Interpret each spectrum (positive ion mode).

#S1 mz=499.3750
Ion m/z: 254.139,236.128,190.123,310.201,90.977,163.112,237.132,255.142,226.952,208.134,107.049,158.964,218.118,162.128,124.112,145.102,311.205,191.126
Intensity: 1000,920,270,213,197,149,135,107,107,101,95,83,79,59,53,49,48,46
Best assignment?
Ion formula probably C27H51N2O6+. Eluted at 403 s.
Peaks:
  107.049 C7H7O+
  124.112 C8H14N+
  145.102 C11H13+
  162.128 C11H16N+
  163.112 C11H15O+
  190.123 C12H16NO+
  208.134 C12H18NO2+
  218.118 C13H16NO2+
  236.128 C13H18NO3+
  254.139 C13H20NO4+
  310.201 C17H28NO4+

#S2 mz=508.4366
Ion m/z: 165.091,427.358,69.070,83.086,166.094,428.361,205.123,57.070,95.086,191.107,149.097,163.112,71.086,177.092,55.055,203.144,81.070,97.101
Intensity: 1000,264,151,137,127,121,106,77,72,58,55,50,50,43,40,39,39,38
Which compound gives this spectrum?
C31H58NO4+; most likely C31H54O4 as [M+NH4]+. No structure assigned. Eluted at 401 s.
Peaks:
  55.055 C4H7+
  57.070 C4H9+
  69.070 C5H9+
  71.086 C5H11+
  83.086 C6H11+
  95.086 C7H11+
  149.097 C10H13O+
  163.112 C11H15O+
  165.091 C10H13O2+
  177.092 C11H13O2+
  191.107 C12H15O2+
  205.123 C13H17O2+
  427.358 C29H47O2+ (loss of C2H11NO2)

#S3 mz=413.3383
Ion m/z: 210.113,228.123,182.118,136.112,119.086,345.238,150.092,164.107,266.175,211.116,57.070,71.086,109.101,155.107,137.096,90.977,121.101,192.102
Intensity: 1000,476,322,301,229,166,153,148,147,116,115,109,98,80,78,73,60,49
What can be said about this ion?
Ion formula probably C23H45N2O4+. Eluted at 404 s.
Peaks:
  57.070 C4H9+
  71.086 C5H11+
  109.101 C8H13+
  119.086 C9H11+
  121.101 C9H13+
  136.112 C9H14N+
  137.096 C9H13O+
  150.092 C9H12NO+
  155.107 C9H15O2+
  164.107 C10H14NO+
  182.118 C10H16NO2+
  192.102 C11H14NO2+
  210.113 C11H16NO3+
  228.123 C11H18NO4+

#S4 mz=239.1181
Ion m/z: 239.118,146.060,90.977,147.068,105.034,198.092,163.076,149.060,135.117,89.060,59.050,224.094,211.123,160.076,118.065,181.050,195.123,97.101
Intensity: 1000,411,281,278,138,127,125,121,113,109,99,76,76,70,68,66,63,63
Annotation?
Ion formula probably C15H15N2O+. This spectrum alone may not be enough to confirm it. Eluted at 403 s.
Peaks:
  59.050 C3H7O+
  105.034 C7H5O+
  118.065 C8H8N+
  146.060 C9H8NO+ (loss of C6H7N)
  147.068 C9H9NO+•
  160.076 C10H10NO+ (loss of C5H5N)
  198.092 C13H12NO+ (loss of C2H3N)
  211.123 C14H15N2+ (loss of CO)
  224.094 C14H12N2O+•
  239.118 C15H15N2O+ (precursor)

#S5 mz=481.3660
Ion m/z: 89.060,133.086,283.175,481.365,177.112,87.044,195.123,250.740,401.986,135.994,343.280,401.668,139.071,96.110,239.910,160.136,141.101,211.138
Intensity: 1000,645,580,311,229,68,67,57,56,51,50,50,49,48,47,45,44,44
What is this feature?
C30H50NaO3+; most likely C30H50O3 as [M+Na]+. No structure assigned. Class: Prenol lipids. This ion alone may not settle the call. Eluted at 401 s.
Peaks:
  87.044 C4H7O2+
  481.365 C30H50NaO3+ (precursor)

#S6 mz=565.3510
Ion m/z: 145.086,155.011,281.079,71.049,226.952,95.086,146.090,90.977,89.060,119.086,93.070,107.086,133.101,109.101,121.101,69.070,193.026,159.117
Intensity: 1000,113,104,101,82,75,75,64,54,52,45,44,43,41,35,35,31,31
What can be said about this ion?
Ion formula probably C28H54O9P+. Eluted at 399 s.
Peaks:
  71.049 C4H7O+
  89.060 C4H9O2+
  93.070 C7H9+
  95.086 C7H11+
  107.086 C8H11+
  109.101 C8H13+
  119.086 C9H11+
  133.101 C10H13+
  145.086 C7H13O3+
  155.011 C3H8O5P+
  281.079 C10H18O7P+

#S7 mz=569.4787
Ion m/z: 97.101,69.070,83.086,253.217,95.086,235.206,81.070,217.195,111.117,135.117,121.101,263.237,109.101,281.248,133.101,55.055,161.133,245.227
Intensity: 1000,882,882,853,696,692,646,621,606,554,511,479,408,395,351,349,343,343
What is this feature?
Ion formula probably C34H65O6+. Eluted at 400 s.
Peaks:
  55.055 C4H7+
  69.070 C5H9+
  81.070 C6H9+
  83.086 C6H11+
  95.086 C7H11+
  97.101 C7H13+
  109.101 C8H13+
  111.117 C8H15+
  121.101 C9H13+
  133.101 C10H13+
  135.117 C10H15+
  161.133 C12H17+
  217.195 C16H25+
  235.206 C16H27O+
  245.227 C18H29+
  253.217 C16H29O2+
  263.237 C18H31O+
  281.248 C18H33O2+

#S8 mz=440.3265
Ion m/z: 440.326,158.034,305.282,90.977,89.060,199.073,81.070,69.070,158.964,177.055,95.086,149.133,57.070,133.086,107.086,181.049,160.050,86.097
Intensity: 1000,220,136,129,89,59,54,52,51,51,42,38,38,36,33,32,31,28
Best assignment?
Small ions: 149.133 C11H17+, 133.086 C6H13O3+, 107.086 C8H11+, 95.086 C7H11+, 89.060 C4H9O2+, 86.097 C5H12N+, 81.070 C6H9+, 69.070 C5H9+, 57.070 C4H9+. Eluted at 406 s.

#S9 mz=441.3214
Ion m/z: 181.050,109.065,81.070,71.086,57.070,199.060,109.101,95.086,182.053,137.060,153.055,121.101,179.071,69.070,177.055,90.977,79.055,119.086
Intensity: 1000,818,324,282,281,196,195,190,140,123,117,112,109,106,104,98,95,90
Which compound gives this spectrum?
Ion formula probably C25H45O6+. Eluted at 411 s.
Peaks:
  57.070 C4H9+
  69.070 C5H9+
  71.086 C5H11+
  79.055 C6H7+
  81.070 C6H9+
  95.086 C7H11+
  109.065 C7H9O+
  109.101 C8H13+
  119.086 C9H11+
  121.101 C9H13+
  137.060 C8H9O2+
  153.055 C8H9O3+
  177.055 C10H9O3+
  179.071 C10H11O3+
  181.050 C9H9O4+
  199.060 C9H11O5+
Structure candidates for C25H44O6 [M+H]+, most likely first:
  3,4-bis(2-ethylhexoxycarbonyl)cyclohexane-1-carboxylic acid, CCCCC(CC)COC(=O)C1CCC(C(=O)O)CC1C(=O)OCC(CC)CCCC: 0.09
  3,5-bis(2-ethylhexoxycarbonyl)cyclohexane-1-carboxylic acid, CCCCC(CC)COC(=O)C1CC(C(=O)O)CC(C(=O)OCC(CC)CCCC)C1: 0.05
  2,5-bis(2-ethylhexoxycarbonyl)cyclohexane-1-carboxylic acid, CCCCC(CC)COC(=O)C1CCC(C(=O)OCC(CC)CCCC)C(C(=O)O)C1: 0.05
  CC(C)CCCCCOC(=O)C1CCC(C(=O)O)CC1C(=O)OCCCCCC(C)C: 0.04
  3,4-bis(octoxycarbonyl)cyclohexane-1-carboxylic acid, CCCCCCCCOC(=O)C1CCC(C(=O)O)CC1C(=O)OCCCCCCCC: 0.03
  not listed: 0.74

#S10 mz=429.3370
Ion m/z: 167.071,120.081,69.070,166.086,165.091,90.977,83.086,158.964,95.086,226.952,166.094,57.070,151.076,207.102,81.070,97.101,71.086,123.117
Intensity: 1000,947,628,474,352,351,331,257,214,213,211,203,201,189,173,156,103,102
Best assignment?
Small ions: 167.071 C9H11O3+, 166.086 C9H12NO2+, 165.091 C10H13O2+, 151.076 C9H11O2+, 123.117 C9H15+, 120.081 C8H10N+, 97.101 C7H13+, 95.086 C7H11+, 83.086 C6H11+, 81.070 C6H9+, 71.086 C5H11+, 69.070 C5H9+. Eluted at 408 s.

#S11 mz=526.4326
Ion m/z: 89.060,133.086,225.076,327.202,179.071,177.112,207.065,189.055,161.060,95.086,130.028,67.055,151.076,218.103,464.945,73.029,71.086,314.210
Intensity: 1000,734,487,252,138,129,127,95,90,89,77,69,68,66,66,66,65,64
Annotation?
C27H60NO8+; most likely C27H56O8 as [M+NH4]+. No structure assigned. A better scan would help confirm this. Eluted at 408 s.
Peaks:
  67.055 C5H7+
  71.086 C5H11+
  73.029 C3H5O2+
  95.086 C7H11+
  151.076 C9H11O2+
  161.060 C10H9O2+
  179.071 C10H11O3+
  218.103 C9H16NO5+
  327.202 C14H31O8+
Structure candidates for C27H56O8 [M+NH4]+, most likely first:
  CCCCCCCCCCCCCOCCOCCOCCOCCOCCOCCOCCO: 0.17
  CCCCCCCCCCCC(C)OCCOCCOCCOCCOCCOCCOCCO (in silico): 0.09
  not listed: 0.74

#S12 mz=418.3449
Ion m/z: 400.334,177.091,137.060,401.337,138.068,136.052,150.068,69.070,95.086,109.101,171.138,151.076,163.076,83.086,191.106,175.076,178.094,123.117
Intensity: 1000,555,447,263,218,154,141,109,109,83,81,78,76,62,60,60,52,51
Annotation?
Neutral losses: H2O to 400.334. Small ions: 171.138 C10H19O2+, 151.076 C9H11O2+, 137.060 C8H9O2+, 123.117 C9H15+, 109.101 C8H13+, 95.086 C7H11+, 83.086 C6H11+, 69.070 C5H9+. Tentative formulas, best first: C24H49ClNO2+ (87% of fragment height). Eluted at 407 s.

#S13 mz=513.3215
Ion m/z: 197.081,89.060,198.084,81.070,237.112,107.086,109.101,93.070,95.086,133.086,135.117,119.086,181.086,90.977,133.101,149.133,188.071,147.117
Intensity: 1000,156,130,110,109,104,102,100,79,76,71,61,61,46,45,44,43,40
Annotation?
C31H45O6+; most likely C31H44O6 as [M+H]+. No structure assigned. Eluted at 396 s.
Peaks:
  81.070 C6H9+
  93.070 C7H9+
  95.086 C7H11+
  107.086 C8H11+
  109.101 C8H13+
  119.086 C9H11+
  133.101 C10H13+
  135.117 C10H15+
  147.117 C11H15+
  149.133 C11H17+
  181.086 C10H13O3+
  197.081 C10H13O4+
  237.112 C13H17O4+

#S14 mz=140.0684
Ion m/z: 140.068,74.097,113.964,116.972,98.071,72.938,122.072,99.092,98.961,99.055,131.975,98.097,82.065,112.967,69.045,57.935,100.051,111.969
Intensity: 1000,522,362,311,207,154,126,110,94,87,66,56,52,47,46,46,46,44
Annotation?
Small ions: 100.051 C3H6N3O+, 99.055 C4H7N2O+, 98.071 C4H8N3+, 69.045 C3H5N2+. Eluted at 402 s.

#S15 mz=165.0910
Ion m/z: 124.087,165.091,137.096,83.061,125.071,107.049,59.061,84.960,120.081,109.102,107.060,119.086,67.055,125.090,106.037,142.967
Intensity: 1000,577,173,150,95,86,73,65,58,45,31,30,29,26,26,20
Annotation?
C10H13O2+; most likely C10H12O2 as [M+H]+. No structure assigned. Eluted at 395 s.

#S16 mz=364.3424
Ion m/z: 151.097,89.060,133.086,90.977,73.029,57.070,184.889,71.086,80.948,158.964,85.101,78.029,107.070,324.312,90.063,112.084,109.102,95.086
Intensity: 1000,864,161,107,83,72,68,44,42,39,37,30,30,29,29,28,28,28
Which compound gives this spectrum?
[M+NH4]+ of C20H42O4; a weak lead is 2-[2-(2-tetradecoxyethoxy)ethoxy]ethanol, CCCCCCCCCCCCCCOCCOCCOCCO or something close to it. Class: Organooxygen compounds. Eluted at 400 s.
Peaks:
  57.070 C4H9+
  71.086 C5H11+
  73.029 C3H5O2+
  151.097 C6H15O4+
Structure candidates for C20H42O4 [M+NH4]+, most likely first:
  2-[2-(2-tetradecoxyethoxy)ethoxy]ethanol, CCCCCCCCCCCCCCOCCOCCOCCO: 0.51
  2-[2-(2-tetradecan-2-yloxyethoxy)ethoxy]ethanol, CCCCCCCCCCCCC(C)OCCOCCOCCO: 0.05
  not listed: 0.44

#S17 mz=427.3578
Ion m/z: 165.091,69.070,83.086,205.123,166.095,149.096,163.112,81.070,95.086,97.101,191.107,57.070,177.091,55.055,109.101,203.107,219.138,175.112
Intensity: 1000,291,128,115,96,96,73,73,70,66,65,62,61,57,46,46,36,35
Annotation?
C29H47O2+; most likely C29H46O2 as [M+H]+. No structure assigned. Class: Prenol lipids. Eluted at 400 s.
Peaks:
  55.055 C4H7+
  57.070 C4H9+
  69.070 C5H9+
  81.070 C6H9+
  83.086 C6H11+
  95.086 C7H11+
  97.101 C7H13+
  109.101 C8H13+
  149.096 C10H13O+
  163.112 C11H15O+
  165.091 C10H13O2+
  177.091 C11H13O2+
  191.107 C12H15O2+
  203.107 C13H15O2+
  205.123 C13H17O2+
Structure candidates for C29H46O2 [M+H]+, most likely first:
  CC(C)=CCCC(C)=CCCC(C)CCCC1(C)CCc2c(C)c(O)c(C)c(C)c2O1: 0.49
  not listed: 0.51

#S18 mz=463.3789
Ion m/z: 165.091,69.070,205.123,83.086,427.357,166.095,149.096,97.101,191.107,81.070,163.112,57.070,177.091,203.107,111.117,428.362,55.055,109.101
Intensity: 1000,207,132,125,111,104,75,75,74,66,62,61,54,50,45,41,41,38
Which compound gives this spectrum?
[M+H]+ of C29H50O4; a weak lead is Cc1c(C)c2c(c(C)c1O)CCC(C)(CCCC(C)CCCC(C)(O)CCCC(C)(C)O)O2 or something close to it. Class: Prenol lipids. Eluted at 401 s.
Peaks:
  55.055 C4H7+
  57.070 C4H9+
  69.070 C5H9+
  81.070 C6H9+
  83.086 C6H11+
  97.101 C7H13+
  111.117 C8H15+
  149.096 C10H13O+
  163.112 C11H15O+
  165.091 C10H13O2+
  177.091 C11H13O2+
  191.107 C12H15O2+
  203.107 C13H15O2+
  205.123 C13H17O2+
  427.357 C29H47O2+ (loss of 2 H2O)
Structure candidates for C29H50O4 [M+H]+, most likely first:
  Cc1c(C)c2c(c(C)c1O)CCC(C)(CCCC(C)CCCC(C)(O)CCCC(C)(C)O)O2: 0.15
  Cc1c(C)c2c(c(C)c1O)CCC(C)(CCCC(C)CC(O)CC(C)CCCC(C)(C)O)O2: 0.05
  not listed: 0.80

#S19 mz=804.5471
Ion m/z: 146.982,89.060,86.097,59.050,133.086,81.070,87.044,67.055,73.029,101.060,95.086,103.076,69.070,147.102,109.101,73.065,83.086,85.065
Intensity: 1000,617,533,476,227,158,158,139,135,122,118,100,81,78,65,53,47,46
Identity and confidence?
Small ions: 147.102 C7H15O3+, 133.086 C6H13O3+, 109.101 C8H13+, 103.076 C5H11O2+, 101.060 C5H9O2+, 95.086 C7H11+, 89.060 C4H9O2+, 87.044 C4H7O2+, 86.097 C5H12N+, 81.070 C6H9+, 73.065 C4H9O+, 73.029 C3H5O2+, 69.070 C5H9+, 67.055 C5H7+, 59.050 C3H7O+. Eluted at 407 s.

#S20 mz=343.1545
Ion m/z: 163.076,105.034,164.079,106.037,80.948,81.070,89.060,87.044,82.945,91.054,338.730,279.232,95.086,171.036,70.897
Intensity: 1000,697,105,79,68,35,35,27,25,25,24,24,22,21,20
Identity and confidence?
Tentatively Di(propylene glycol) dibenzoate, CC(COCC(C)OC(=O)c1ccccc1)OC(=O)c1ccccc1 (C20H22O5, [M+H]+). Class: Benzene and substituted derivatives. Eluted at 402 s.
Peaks:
  105.034 C7H5O+
  163.076 C10H11O2+
Structure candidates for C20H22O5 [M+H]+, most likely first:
  Di(propylene glycol) dibenzoate, CC(COCC(C)OC(=O)c1ccccc1)OC(=O)c1ccccc1: 0.60
  2-(2-benzoyloxypropoxy)propyl benzoate, CC(COC(=O)c1ccccc1)OCC(C)OC(=O)c1ccccc1: 0.11
  3-(3-benzoyloxypropoxy)propyl benzoate, O=C(OCCCOCCCOC(=O)c1ccccc1)c1ccccc1: 0.10
  2-(1-benzoyloxypropan-2-yloxy)propyl benzoate, CC(COC(=O)c1ccccc1)OC(C)COC(=O)c1ccccc1: 0.09
  not listed: 0.10

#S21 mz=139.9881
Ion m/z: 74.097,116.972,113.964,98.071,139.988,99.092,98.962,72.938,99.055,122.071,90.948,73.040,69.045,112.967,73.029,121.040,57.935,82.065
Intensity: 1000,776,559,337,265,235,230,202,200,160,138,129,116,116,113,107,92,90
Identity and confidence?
Reads as inorganic or metal-containing ion. A better scan would help confirm this. Eluted at 398 s.

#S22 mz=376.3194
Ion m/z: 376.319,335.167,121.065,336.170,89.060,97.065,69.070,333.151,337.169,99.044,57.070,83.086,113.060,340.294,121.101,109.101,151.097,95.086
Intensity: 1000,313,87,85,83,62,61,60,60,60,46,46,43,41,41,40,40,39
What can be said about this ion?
Composition C22H43NNaO2+; not identified further. This ion alone may not settle the call. Eluted at 394 s.
Peaks:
  57.070 C4H9+
  69.070 C5H9+
  83.086 C6H11+
  95.086 C7H11+
  97.065 C6H9O+
  99.044 C5H7O2+
  109.101 C8H13+
  113.060 C6H9O2+
  121.065 C8H9O+
  121.101 C9H13+
  376.319 C22H43NNaO2+ (precursor)

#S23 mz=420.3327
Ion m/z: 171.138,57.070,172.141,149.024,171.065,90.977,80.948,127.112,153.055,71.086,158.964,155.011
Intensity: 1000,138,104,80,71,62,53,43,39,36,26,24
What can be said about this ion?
Likely Triethylene glycol bis(2-ethylhexanoate), CCCCC(CC)C(=O)OCCOCCOCCOC(=O)C(CC)CCCC (C22H42O6, [M+NH4]+). Eluted at 397 s.
Peaks:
  57.070 C4H9+
  127.112 C8H15O+
  171.065 C8H11O4+
  171.138 C10H19O2+
Structure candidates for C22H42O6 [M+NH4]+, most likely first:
  Triethylene glycol bis(2-ethylhexanoate), CCCCC(CC)C(=O)OCCOCCOCCOC(=O)C(CC)CCCC: 0.79
  not listed: 0.21

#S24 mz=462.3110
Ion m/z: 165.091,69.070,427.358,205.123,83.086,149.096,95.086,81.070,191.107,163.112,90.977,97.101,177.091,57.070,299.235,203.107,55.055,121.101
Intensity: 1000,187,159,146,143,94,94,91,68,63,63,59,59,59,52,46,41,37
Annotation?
Small ions: 165.091 C10H13O2+, 163.112 C11H15O+, 149.096 C10H13O+, 97.101 C7H13+, 95.086 C7H11+, 83.086 C6H11+, 81.070 C6H9+, 69.070 C5H9+, 57.070 C4H9+. Eluted at 400 s.

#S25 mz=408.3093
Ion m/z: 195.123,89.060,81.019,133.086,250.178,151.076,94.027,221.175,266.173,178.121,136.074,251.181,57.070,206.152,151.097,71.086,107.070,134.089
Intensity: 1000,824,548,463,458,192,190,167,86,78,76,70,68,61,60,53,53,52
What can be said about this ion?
Ion formula probably C22H43NNaO4+. Eluted at 405 s.
Peaks:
  57.070 C4H9+
  71.086 C5H11+
  81.019 CH5O4+
  94.027 C3H5NNaO+
  107.070 C4H11O3+
  136.074 C6H11NNaO+
  151.076 C9H11O2+
  151.097 C6H15O4+
  178.121 C9H17NNaO+
  206.152 C11H21NNaO+
  221.175 C11H25O4+
  250.178 C13H25NNaO2+
  266.173 C13H25NNaO3+

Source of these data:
Organism or sample type: Mus musculus
Mass spectrometer: Q Exactive
Sample: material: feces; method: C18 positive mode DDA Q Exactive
Dataset: Maternal Infant Mouse Antibiotics
